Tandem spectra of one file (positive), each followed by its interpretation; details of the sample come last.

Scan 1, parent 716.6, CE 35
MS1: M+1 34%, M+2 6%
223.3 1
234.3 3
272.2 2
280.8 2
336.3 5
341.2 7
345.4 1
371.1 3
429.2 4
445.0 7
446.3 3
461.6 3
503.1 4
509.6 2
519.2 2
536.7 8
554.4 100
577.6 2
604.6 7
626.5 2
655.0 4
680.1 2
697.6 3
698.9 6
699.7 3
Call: Ion formula probably C40H78NO9+. The call may need more than this one scan. Observed at 2971 s.

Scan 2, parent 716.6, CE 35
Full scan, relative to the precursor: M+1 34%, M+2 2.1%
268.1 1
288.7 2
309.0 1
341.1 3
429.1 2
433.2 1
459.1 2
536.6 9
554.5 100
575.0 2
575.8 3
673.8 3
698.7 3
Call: Ion formula probably C40H78NO9+. The call may need more than this one scan. Observed at 2953 s.

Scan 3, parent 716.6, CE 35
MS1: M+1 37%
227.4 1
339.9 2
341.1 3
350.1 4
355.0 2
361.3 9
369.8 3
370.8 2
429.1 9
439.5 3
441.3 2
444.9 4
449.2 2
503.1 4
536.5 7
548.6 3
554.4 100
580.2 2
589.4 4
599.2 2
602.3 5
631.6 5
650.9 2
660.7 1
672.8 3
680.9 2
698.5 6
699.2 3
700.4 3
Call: Ion formula probably C40H78NO9+. The call may need more than this one scan. Observed at 2969 s.

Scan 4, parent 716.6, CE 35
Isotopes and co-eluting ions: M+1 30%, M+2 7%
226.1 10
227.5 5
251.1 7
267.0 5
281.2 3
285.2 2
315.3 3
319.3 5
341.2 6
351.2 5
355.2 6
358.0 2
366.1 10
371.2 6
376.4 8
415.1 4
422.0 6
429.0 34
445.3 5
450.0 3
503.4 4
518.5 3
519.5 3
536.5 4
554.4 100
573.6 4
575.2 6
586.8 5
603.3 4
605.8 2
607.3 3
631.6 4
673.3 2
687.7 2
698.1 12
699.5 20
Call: Ion formula probably C40H78NO9+. The call may need more than this one scan. Observed at 2978 s.

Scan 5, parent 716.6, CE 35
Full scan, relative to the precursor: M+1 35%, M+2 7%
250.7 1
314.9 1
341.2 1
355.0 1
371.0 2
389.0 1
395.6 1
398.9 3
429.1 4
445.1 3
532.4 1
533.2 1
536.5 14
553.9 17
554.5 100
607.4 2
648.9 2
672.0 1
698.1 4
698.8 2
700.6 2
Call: Ion formula probably C40H78NO9+. The call may need more than this one scan. Observed at 2955 s.

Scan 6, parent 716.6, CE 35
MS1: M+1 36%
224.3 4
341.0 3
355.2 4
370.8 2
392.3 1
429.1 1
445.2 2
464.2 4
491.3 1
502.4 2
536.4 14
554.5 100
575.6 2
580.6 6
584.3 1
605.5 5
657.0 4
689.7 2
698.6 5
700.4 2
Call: Ion formula probably C40H78NO9+. The call may need more than this one scan. Observed at 2962 s.

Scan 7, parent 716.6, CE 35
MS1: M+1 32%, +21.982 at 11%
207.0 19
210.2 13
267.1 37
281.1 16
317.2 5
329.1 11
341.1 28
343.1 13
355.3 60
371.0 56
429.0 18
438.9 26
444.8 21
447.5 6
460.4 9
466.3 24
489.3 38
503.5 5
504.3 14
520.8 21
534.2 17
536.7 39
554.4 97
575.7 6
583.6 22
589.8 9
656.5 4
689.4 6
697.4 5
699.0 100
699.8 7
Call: Ion formula probably C40H78NO9+. The call may need more than this one scan. Observed at 2982 s.

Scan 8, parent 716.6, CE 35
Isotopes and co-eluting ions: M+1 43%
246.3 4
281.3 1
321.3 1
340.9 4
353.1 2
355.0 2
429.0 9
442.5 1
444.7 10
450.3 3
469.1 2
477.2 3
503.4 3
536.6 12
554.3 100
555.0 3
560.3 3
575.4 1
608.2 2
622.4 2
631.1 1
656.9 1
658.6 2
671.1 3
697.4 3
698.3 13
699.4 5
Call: Ion formula probably C40H78NO9+. The call may need more than this one scan. Observed at 2960 s.

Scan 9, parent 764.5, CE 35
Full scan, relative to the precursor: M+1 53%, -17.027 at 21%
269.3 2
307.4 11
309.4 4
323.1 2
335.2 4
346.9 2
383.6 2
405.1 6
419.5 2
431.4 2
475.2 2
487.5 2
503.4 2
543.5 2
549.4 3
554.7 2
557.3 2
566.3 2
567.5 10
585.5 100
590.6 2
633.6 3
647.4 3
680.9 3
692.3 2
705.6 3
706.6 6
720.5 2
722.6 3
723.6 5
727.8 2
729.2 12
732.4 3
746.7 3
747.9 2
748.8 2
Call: Ion formula probably C43H75NO8P+. The call may need more than this one scan. Observed at 2992 s.

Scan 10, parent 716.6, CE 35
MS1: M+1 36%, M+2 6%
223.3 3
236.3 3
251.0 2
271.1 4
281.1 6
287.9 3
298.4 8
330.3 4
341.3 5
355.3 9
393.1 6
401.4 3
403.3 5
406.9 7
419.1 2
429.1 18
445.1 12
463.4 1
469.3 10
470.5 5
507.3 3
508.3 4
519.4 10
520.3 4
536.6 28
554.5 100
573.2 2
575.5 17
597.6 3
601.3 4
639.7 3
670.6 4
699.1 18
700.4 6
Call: Ion formula probably C40H78NO9+. The call may need more than this one scan. Observed at 2976 s.

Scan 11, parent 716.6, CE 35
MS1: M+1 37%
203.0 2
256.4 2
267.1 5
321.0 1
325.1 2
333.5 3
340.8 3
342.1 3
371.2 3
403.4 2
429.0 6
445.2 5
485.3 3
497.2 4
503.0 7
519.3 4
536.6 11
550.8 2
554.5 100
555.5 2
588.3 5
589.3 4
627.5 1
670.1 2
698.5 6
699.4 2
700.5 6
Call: Ion formula probably C40H78NO9+. The call may need more than this one scan. Observed at 2967 s.

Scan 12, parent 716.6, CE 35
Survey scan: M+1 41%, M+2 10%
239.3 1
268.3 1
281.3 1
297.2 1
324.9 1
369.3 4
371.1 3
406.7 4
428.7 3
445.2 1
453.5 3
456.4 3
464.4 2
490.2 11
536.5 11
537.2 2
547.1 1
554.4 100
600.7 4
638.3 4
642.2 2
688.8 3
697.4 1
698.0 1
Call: Ion formula probably C40H78NO9+. The call may need more than this one scan. Observed at 2966 s.
